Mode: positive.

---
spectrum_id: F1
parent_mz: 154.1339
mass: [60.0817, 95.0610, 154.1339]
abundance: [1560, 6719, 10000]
label: ["C3H10N+ loss of C5H6N2", "C5H7N2+ loss of C3H9N", "C8H16N3+ precursor"]
Tentatively 2-(1H-imidazol-5-yl)ethyl-trimethylazanium, C[N+](C)(C)CCc1cnc[nH]1 (C8H16N3, [M]+). CE 27.5.
Candidates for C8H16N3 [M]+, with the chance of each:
64% 2-(1H-imidazol-5-yl)ethyl-trimethylazanium, C[N+](C)(C)CCc1cnc[nH]1
36% other

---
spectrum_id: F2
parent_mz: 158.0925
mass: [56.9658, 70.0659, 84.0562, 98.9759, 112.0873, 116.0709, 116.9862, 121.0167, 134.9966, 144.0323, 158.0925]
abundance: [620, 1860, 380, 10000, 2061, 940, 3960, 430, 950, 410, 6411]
C6H12N3O2+; most likely C6H11N3O2 as [M+H]+. No structure assigned. Some main peaks are unassigned, so the spectrum may be mixed. CE 27.5.

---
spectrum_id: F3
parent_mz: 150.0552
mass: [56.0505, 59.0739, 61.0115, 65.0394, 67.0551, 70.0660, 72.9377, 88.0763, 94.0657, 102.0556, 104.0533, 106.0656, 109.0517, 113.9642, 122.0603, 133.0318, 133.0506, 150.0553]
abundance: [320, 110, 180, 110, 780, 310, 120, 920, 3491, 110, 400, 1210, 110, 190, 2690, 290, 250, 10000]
label: [null, null, null, null, "C5H7+ loss of C3HNO2", null, null, null, "C6H8N+ loss of C2O2", null, null, "C7H8N+ loss of CO2", null, null, "C7H8NO+ loss of CO", null, null, "C8H8NO2+ precursor"]
Tentatively Pyridoxal, Cc1ncc(CO)c(C=O)c1O or a related isomer (C8H9NO3, [M+H-H2O]+). Likely class: Pyridines and derivatives. CE 27.5.
Candidates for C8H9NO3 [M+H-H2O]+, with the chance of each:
28% Pyridoxal, Cc1ncc(CO)c(C=O)c1O
72% other

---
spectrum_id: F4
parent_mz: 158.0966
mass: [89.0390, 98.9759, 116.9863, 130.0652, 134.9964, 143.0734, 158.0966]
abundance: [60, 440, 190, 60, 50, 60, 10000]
Neutral losses: C2H4 to 130.0652. By mass alone: 130.0652 C9H8N+, 89.0390 C7H5+. CE 27.5.

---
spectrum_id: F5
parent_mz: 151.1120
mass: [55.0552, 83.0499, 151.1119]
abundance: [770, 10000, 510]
label: ["C4H7+ loss of C6H8O", "C5H7O+ loss of C5H8", "C10H15O+ precursor"]
C10H15O+; most likely C10H14O as [M+H]+. No structure assigned. CE 27.5.

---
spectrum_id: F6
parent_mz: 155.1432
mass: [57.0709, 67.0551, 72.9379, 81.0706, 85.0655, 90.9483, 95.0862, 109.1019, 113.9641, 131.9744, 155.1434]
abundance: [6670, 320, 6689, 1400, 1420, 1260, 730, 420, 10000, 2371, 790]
C10H19O+; most likely C10H18O as [M+H]+. No structure assigned. Some main peaks are unassigned, so the spectrum may be mixed. CE 27.5.

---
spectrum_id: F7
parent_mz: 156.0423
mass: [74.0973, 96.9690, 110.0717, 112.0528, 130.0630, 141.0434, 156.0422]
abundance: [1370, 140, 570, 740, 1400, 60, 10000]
Neutral losses: CO2 to 112.0528. CE 27.5.

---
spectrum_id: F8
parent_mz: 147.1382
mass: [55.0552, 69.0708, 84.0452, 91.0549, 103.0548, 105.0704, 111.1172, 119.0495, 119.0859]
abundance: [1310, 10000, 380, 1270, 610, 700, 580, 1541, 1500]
Not annotated. CE 27.5.

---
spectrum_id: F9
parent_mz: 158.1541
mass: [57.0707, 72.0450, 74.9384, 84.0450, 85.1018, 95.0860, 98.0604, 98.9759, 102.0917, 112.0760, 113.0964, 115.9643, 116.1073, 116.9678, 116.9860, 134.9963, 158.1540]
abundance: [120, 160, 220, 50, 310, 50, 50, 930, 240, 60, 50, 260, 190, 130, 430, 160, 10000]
C9H20NO+; most likely C9H19NO as [M+H]+. No structure assigned. CE 27.5.

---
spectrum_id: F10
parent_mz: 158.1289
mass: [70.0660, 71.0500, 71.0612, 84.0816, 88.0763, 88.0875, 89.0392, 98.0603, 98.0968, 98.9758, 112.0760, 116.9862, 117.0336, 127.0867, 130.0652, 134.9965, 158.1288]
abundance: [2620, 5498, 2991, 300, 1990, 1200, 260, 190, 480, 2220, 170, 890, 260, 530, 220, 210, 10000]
label: ["C4H8N+ loss of C3H8N2O", "C4H7O+ loss of C3H9N3", "C3H7N2+ loss of C4H9NO", "C5H10N+ loss of C2H6N2O", "C4H10NO+ loss of C3H6N2", "C3H10N3+ loss of C4H6O", null, null, "C6H12N+ loss of CH4N2O", null, null, null, null, "C6H11N2O+ loss of CH5N", null, null, "C7H16N3O+ precursor"]
C7H16N3O+; most likely C7H15N3O as [M+H]+. No structure assigned. CE 27.5.

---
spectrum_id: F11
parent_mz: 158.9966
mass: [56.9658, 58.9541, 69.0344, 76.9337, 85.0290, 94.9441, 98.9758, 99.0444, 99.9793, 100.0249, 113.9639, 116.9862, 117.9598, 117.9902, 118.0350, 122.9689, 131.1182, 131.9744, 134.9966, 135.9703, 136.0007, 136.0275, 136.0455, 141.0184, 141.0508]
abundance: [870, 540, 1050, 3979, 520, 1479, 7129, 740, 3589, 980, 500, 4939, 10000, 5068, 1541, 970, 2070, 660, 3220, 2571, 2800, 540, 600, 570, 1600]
Neutral losses: C2H2O to 116.9862, C2H4O2 to 98.9758. CE 27.5.

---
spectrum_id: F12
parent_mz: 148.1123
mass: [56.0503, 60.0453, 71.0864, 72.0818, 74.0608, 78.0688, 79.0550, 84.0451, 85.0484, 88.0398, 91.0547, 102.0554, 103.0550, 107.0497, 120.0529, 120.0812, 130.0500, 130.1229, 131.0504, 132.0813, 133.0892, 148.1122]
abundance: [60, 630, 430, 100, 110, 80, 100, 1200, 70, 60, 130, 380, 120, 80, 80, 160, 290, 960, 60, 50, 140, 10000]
Best ion formula, uncertain: C10H14N+. CE 27.5.

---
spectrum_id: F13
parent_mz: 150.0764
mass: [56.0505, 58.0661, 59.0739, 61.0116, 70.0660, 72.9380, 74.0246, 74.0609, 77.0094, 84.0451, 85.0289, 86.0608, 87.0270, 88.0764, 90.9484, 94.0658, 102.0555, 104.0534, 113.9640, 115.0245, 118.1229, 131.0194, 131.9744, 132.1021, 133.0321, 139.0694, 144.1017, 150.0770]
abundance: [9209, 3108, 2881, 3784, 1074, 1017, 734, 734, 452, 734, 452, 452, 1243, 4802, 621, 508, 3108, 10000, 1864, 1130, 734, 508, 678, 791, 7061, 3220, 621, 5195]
Best ion formula, uncertain: C5H12NO4+. This spectrum alone may not be enough to confirm it. CE 27.5.

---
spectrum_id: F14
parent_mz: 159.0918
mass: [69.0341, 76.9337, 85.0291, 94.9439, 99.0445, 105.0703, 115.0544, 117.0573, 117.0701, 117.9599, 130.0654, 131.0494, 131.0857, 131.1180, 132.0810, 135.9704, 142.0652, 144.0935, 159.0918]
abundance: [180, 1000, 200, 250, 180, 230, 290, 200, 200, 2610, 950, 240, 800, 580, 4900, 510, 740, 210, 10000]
label: [null, null, null, null, null, "C8H9+ loss of C2H2N2", "C9H7+ loss of CH4N2", null, "C9H9+ loss of CH2N2", null, "C9H8N+ loss of CH3N", null, null, null, "C9H10N+ loss of HCN", null, "C10H8N+ loss of NH3", null, "C10H11N2+ precursor"]
Best ion formula, uncertain: C10H11N2+. This spectrum alone may not be enough to confirm it. CE 27.5.

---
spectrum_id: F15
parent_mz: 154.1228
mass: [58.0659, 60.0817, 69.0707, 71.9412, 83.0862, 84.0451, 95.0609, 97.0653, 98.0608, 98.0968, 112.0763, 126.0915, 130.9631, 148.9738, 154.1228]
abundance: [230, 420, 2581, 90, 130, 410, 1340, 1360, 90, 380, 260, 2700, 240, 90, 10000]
label: ["C3H8N+ loss of C6H8O", "C3H10N+ loss of C6H6O", "C5H9+ loss of C4H7NO", null, "C6H11+ loss of C3H5NO", "C4H6NO+ loss of C5H10", null, "C6H9O+ loss of C3H7N", null, "C6H12N+ loss of C3H4O", "C6H10NO+ loss of C3H6", "C7H12NO+ loss of C2H4", null, null, "C9H16NO+ precursor"]
C9H16NO+; most likely C9H15NO as [M+H]+. No structure assigned. CE 27.5.
Candidates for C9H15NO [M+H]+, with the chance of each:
7% N-cyclopropylcyclopentanecarboxamide, O=C(NC1CC1)C1CCCC1
4% C=CCCCC(=O)NC1CC1 (in silico)
89% other

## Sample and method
Organism listed for the study: Selaginella moellendorffii
Mass spectrometer: Q Exactive
Dataset: Reference metabolome of Selaginella moellendorffii, several tissues, redundant spectra removed
